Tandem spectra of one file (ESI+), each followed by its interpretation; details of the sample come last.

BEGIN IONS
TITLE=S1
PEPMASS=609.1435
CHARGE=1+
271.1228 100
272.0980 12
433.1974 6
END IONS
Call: Ion formula C27H29O16+; adduct and structure open. This scan alone may not settle the call. Much of the strong signal is not assigned to this ion. Observed at 42.2 min. Collision energy 35.

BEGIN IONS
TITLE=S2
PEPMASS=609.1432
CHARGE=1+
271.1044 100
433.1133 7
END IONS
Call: Ion formula C27H29O16+; adduct and structure open. This scan alone may not settle the call. Observed at 42.2 min. Collision energy 35.

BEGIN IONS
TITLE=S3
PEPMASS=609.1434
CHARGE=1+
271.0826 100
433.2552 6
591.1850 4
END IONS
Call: Ion formula C27H29O16+; adduct and structure open. This scan alone may not settle the call. Observed at 42.3 min. Collision energy 35.

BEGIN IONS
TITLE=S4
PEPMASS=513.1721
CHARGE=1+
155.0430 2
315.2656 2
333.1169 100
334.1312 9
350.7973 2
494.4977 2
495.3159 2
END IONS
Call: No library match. Ranked ion formulas (unconfirmed): C22H29N2O12+ (64% of fragment height). Observed at 42.3 min. Collision energy 35.

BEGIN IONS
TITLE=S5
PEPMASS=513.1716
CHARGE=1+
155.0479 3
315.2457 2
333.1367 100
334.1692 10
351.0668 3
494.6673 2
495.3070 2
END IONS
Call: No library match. Ranked ion formulas (unconfirmed): C23H33N2O7S2+ (78% of fragment height). Observed at 42.3 min. Collision energy 35.

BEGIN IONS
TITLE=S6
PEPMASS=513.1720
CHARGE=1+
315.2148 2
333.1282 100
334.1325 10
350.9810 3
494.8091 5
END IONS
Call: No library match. Ranked ion formulas (unconfirmed): C23H33N2O7S2+ (72% of fragment height). Observed at 42.4 min. Collision energy 35.

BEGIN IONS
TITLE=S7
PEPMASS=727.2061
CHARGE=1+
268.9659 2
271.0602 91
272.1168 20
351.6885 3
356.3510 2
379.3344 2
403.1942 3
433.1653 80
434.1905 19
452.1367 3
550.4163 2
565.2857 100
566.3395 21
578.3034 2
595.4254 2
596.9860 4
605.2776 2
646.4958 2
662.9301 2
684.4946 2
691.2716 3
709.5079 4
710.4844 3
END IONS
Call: Ion formula probably C32H39O19+. Confidence 0.57. Observed at 42.5 min. Collision energy 35.
Peak assignments: 433.1653 C26H25O6+; 271.0602 C15H11O5+

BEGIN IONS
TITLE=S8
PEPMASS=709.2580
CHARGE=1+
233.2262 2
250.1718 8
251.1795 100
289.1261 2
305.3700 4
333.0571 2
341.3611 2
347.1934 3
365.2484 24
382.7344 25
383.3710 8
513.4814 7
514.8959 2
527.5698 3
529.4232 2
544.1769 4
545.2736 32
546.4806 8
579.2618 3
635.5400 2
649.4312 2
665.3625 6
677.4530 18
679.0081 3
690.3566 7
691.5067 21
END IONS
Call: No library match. Ranked ion formulas (unconfirmed): C34H42N2NaO13+ (47% of fragment height). Observed at 42.6 min. Collision energy 35.

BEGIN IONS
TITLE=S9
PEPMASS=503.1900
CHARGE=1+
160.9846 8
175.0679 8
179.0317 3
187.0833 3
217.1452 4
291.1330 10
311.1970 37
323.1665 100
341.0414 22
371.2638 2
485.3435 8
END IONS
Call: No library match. Formula: undetermined. Observed at 42.6 min. Collision energy 35.

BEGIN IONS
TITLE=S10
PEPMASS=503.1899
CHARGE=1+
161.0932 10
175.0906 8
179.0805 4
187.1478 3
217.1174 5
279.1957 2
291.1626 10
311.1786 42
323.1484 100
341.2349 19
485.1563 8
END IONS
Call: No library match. Formula: undetermined. Observed at 42.7 min. Collision energy 35.

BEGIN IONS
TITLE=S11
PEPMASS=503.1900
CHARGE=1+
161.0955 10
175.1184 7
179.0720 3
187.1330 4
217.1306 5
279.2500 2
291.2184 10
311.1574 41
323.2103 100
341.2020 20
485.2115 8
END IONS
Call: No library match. Formula: undetermined. Observed at 42.7 min. Collision energy 35.

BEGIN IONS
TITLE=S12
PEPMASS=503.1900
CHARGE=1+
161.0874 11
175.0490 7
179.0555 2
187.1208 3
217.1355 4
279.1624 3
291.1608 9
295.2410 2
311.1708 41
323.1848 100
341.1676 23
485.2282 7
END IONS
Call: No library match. Formula: undetermined. Observed at 42.8 min. Collision energy 35.

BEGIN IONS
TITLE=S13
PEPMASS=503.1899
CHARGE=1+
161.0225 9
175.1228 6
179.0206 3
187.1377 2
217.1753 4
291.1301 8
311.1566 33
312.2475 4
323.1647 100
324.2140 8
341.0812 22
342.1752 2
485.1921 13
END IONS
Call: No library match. Ranked ion formulas (unconfirmed): C25H29F2N4O3S+ (79% of fragment height). Observed at 42.8 min. Collision energy 35.

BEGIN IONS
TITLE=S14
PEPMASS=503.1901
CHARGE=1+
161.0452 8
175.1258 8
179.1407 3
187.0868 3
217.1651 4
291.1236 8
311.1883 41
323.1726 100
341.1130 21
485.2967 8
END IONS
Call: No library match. Formula: undetermined. Observed at 42.9 min. Collision energy 35.

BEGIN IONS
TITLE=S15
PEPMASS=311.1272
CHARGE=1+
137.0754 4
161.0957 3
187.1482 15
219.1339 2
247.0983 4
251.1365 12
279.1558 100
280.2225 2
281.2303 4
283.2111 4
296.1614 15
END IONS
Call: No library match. Ranked ion formulas (unconfirmed): C11H23N2O6S+ (45% of fragment height). Observed at 42.9 min. Collision energy 35.

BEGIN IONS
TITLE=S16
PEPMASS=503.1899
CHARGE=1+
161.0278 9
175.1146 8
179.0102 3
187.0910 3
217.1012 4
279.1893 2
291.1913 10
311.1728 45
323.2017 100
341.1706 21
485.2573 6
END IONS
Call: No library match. Formula: undetermined. Observed at 42.9 min. Collision energy 35.

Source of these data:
Listed for the study as a whole: Petroselinum crispum, blank sample
Mass spectrometer: LTQ-FT (Thermo Fisher Scientific)
Run details: tissue: root; organism: Petroselinum crispum; treatment: cultivation shelf grown, 15N labeled; cultivar: Paramount
Study: LC-MS analysis of parsley
